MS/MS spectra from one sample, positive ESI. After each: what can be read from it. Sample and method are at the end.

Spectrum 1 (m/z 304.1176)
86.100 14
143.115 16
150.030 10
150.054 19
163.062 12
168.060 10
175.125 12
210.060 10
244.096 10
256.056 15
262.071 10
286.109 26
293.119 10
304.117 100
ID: Mass differences fit C3H6 to 262.071, C2H4O2 to 244.096. No confident formula. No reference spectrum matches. Eluted at 70 s.

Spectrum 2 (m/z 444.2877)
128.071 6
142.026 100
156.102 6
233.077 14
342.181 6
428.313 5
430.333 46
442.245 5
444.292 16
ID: By mass alone: 156.102 C8H14NO2+, 128.071 C6H10NO2+. No confident formula. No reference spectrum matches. Eluted at 220 s.

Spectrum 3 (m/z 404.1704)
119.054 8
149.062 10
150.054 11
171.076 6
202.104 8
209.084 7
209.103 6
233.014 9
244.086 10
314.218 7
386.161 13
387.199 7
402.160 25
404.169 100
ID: Tentative composition C21H26NO7+. Eluted at 120 s.

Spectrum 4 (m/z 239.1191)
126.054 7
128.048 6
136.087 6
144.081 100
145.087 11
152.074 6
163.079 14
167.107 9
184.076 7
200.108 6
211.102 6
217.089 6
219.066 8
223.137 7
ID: By mass alone: 144.081 C10H10N+. No confident formula. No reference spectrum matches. Eluted at 139 s.

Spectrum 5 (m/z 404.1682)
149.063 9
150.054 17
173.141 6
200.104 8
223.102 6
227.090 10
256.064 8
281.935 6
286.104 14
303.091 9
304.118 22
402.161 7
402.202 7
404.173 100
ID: No confident formula. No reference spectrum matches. Eluted at 84 s.

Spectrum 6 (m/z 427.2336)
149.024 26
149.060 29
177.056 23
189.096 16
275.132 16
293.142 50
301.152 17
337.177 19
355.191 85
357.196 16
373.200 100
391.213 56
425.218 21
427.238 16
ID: Mass differences fit 2 H2O to 391.213. No confident formula. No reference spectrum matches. Eluted at 217 s.

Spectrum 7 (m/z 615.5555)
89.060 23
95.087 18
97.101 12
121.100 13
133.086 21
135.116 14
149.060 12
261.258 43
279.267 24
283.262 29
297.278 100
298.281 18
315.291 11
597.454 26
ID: By mass alone: 135.116 C10H15+, 133.086 C6H13O3+, 97.101 C7H13+, 89.060 C4H9O2+. Often a marker: 133.086 (polyethylene glycol unit), 89.060 (polyethylene glycol unit); isomers are possible. No confident formula. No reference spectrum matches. Eluted at 387 s.

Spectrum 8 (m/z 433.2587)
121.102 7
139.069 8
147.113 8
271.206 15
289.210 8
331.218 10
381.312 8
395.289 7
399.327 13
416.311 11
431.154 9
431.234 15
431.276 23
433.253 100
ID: Mass differences fit C6H10O5 to 271.206. By mass alone: 147.113 C6H15N2O2+. No confident formula. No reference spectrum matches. Eluted at 312 s.

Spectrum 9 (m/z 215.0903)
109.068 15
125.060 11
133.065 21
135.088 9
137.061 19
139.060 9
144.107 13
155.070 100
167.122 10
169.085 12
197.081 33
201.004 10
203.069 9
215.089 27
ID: Mass differences fit H2O to 197.081, CH2O2 to 169.085. By mass alone: 155.070 C8H11O3+. Candidate ion formulas, none certain: C4H16N4O4P+ 0.44. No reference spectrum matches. Eluted at 75 s.

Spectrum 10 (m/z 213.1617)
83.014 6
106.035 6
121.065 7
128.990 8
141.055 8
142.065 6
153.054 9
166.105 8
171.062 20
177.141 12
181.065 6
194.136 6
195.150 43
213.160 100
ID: Mass differences fit 2 H2O to 177.141. No confident formula. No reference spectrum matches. Eluted at 117 s.

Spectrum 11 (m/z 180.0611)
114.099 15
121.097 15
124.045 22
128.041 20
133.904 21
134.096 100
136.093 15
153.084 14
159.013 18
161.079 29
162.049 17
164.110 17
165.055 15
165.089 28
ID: No confident formula. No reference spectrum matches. Eluted at 36 s.

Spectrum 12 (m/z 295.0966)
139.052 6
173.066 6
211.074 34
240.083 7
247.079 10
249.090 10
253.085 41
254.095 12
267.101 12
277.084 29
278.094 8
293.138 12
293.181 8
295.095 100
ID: C18H15O4+; most likely C18H14O4 as [M+H]+. No structure assigned. Eluted at 172 s.

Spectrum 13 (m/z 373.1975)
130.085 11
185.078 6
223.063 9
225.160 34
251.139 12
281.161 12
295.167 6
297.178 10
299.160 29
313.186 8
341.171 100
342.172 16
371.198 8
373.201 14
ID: Mass differences fit CH4O to 341.171. Candidate ion formulas, none certain: C17H29N2O7+ 0.26. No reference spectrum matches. Eluted at 123 s.

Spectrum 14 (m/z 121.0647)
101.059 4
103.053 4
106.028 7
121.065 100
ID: Tentative composition C8H9O+. Eluted at 45 s.

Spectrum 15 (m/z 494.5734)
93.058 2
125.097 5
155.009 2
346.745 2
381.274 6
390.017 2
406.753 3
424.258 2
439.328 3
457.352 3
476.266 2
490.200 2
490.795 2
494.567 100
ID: No confident formula. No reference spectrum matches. Eluted at 476 s.

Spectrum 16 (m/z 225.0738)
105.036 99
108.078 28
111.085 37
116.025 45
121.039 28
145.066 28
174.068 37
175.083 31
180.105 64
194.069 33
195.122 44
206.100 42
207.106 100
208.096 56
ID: No confident formula. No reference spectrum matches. Eluted at 43 s.

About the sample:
Organism or sample type: Homo sapiens
MS platform: maXis
Material: feces
Study: Danone fermentation study
Repository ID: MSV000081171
